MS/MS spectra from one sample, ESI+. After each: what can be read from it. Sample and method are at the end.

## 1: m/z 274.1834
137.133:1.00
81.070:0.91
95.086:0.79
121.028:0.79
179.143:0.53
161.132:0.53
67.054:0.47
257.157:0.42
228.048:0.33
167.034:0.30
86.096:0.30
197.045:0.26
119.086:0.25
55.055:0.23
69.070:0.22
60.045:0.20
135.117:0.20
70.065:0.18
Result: The ion is C14H28NO2S+. A better scan would help confirm this. Eluted at 2.6 min.
Peak formulas, by exact mass: m/z 55.055 C4H7+ | m/z 60.045 C2H6NO+ | m/z 67.054 C5H7+ | m/z 69.070 C5H9+ | m/z 70.065 C4H8N+ | m/z 81.070 C6H9+ loss of C8H19NO2S | m/z 86.096 C5H12N+ loss of C9H16O2S | m/z 95.086 C7H11+ loss of C7H17NO2S | m/z 119.086 C9H11+ loss of C5H17NO2S | m/z 135.117 C10H15+ loss of C4H13NO2S | m/z 137.133 C10H17+ loss of C4H11NO2S | m/z 161.132 C12H17+ loss of C2H11NO2S | m/z 179.143 C12H19O+ loss of C2H9NOS | m/z 257.157 C14H25O2S+ loss of NH3

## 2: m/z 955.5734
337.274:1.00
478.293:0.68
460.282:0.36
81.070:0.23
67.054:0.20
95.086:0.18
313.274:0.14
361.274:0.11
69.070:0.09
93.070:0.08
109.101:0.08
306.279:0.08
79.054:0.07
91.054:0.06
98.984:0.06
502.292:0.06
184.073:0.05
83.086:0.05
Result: Tentative composition C46H89N2O14P2+. Class: Glycerophospholipids. Eluted at 2.9 min.
Peak formulas, by exact mass: m/z 67.054 C5H7+ | m/z 69.070 C5H9+ | m/z 79.054 C6H7+ | m/z 81.070 C6H9+ | m/z 83.086 C6H11+ | m/z 91.054 C7H7+ | m/z 93.070 C7H9+ | m/z 95.086 C7H11+ | m/z 98.984 H4O4P+ | m/z 109.101 C8H13+ | m/z 184.073 C5H15NO4P+ | m/z 306.279 C20H36NO+ | m/z 313.274 C19H37O3+ | m/z 337.274 C21H37O3+ | m/z 361.274 C23H37O3+ | m/z 460.282 C23H43NO6P+ | m/z 478.293 C23H45NO7P+ | m/z 502.292 C25H45NO7P+

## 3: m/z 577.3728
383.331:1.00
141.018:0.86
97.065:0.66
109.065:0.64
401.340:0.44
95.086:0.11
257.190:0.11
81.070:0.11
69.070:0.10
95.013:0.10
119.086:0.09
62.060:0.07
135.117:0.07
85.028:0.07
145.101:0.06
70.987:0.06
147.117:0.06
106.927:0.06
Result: Ion C33H53O8+, likely [M+H]+ of C33H52O8; structure open. Eluted at 2.9 min.
Peak formulas, by exact mass: m/z 69.070 C5H9+ | m/z 81.070 C6H9+ | m/z 85.028 C4H5O2+ | m/z 95.013 C5H3O2+ | m/z 95.086 C7H11+ | m/z 97.065 C6H9O+ | m/z 109.065 C7H9O+ | m/z 119.086 C9H11+ | m/z 135.117 C10H15+ | m/z 141.018 C6H5O4+ | m/z 145.101 C11H13+ | m/z 147.117 C11H15+ | m/z 257.190 C18H25O+ | m/z 383.331 C27H43O+ loss of C6H10O7 | m/z 401.340 C27H45O2+ loss of C6H8O6
Possible structures for C33H52O8 [M+H]+ (probability): CC(C)CCCC(C)C1C(OC2OC(C(=O)O)C(O)C(O)C2O)CC2C3CCC4=CC(=O)CCC4(C)C3CCC21C (in silico), p=0.05 | CC(CCCC(C)C1CCC2C3CCC4=CC(=O)CCC4(C)C3CCC12C)COC1OC(C(=O)O)C(O)C(O)C1O (in silico), p=0.03 | CC(C)CCC(OC1OC(C(=O)O)C(O)C(O)C1O)C(C)C1CCC2C3CCC4=CC(=O)CCC4(C)C3CCC12C (in silico), p=0.03 | other, p=0.89

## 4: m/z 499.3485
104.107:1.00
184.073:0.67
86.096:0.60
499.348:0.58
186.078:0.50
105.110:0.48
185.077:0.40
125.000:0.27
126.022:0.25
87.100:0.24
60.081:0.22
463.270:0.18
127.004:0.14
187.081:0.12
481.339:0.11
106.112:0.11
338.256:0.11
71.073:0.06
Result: Neutral losses: H2O to 481.339. Low-mass fragments fit 104.107 C5H14NO+, 86.096 C5H12N+, 60.081 C3H10N+. Often a marker: 104.107 (choline); isomers are possible. No formula scored well. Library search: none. Eluted at 3.0 min.

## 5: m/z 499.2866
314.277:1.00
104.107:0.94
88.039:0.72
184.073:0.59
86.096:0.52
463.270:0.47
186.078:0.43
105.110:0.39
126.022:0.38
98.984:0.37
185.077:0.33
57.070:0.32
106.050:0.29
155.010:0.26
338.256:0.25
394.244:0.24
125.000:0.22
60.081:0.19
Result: Low-mass fragments fit 106.050 C3H8NO3+, 104.107 C5H14NO+, 88.039 C3H6NO2+, 86.096 C5H12N+, 60.081 C3H10N+, 57.070 C4H9+. Often a marker: 104.107 (choline); isomers are possible. No formula scored well. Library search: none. Eluted at 3.1 min.

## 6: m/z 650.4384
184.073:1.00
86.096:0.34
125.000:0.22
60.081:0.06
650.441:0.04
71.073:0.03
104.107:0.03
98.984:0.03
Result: Likely the lipid PC 25:1;O (C33H65NO9P, [M]+). Eluted at 3.1 min.
Peak formulas, by exact mass: m/z 60.081 C3H10N+ | m/z 86.096 C5H12N+ | m/z 125.000 C2H6O4P+ | m/z 184.073 C5H15NO4P+ | m/z 650.441 C33H65NO9P+ precursor

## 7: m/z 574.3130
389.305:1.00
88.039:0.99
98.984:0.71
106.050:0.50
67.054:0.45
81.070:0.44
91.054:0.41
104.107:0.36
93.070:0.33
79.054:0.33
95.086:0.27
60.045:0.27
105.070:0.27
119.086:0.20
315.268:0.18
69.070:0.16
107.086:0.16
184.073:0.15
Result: Tentatively the lipid LPS 22:4 (C28H48NO9P, [M+H]+). Eluted at 3.1 min.
Peak formulas, by exact mass: m/z 60.045 C2H6NO+ | m/z 67.054 C5H7+ | m/z 69.070 C5H9+ | m/z 79.054 C6H7+ | m/z 81.070 C6H9+ | m/z 88.039 C3H6NO2+ | m/z 91.054 C7H7+ | m/z 93.070 C7H9+ | m/z 95.086 C7H11+ | m/z 98.984 H4O4P+ | m/z 104.107 C5H14NO+ | m/z 105.070 C8H9+ | m/z 106.050 C3H8NO3+ | m/z 107.086 C8H11+ | m/z 119.086 C9H11+ | m/z 184.073 C5H15NO4P+ | m/z 315.268 C22H35O+ | m/z 389.305 C25H41O3+ loss of C3H8NO6P

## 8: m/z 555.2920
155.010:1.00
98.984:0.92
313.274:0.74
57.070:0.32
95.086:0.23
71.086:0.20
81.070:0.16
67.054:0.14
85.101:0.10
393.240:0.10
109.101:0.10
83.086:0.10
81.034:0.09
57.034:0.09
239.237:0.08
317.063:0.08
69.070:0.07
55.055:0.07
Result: Likely the lipid LPI 16:0 (C25H49O12P, [M+H-H2O]+). Eluted at 3.3 min.
Peak formulas, by exact mass: m/z 55.055 C4H7+ | m/z 57.034 C3H5O+ | m/z 57.070 C4H9+ | m/z 67.054 C5H7+ | m/z 69.070 C5H9+ | m/z 71.086 C5H11+ | m/z 81.034 C5H5O+ | m/z 81.070 C6H9+ | m/z 83.086 C6H11+ | m/z 85.101 C6H13+ | m/z 95.086 C7H11+ | m/z 98.984 H4O4P+ | m/z 109.101 C8H13+ | m/z 155.010 C3H8O5P+ | m/z 239.237 C16H31O+ | m/z 313.274 C19H37O3+ | m/z 317.063 C9H18O10P+ | m/z 393.240 C19H38O6P+ loss of C6H10O5

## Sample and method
Organism: Mus musculus
Mass spectrometer: Q Exactive
Preparation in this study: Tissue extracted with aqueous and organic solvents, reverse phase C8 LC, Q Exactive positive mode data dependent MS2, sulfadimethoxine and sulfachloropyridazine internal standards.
Material: small intestine tissue
Distance from anus: 50 cm
Health: healthy
Method: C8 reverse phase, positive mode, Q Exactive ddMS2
Setting: duodenum
Time: 89 days post infection
Treatment: uninfected control
Study: Mice GIMap Small-Intestine Positive
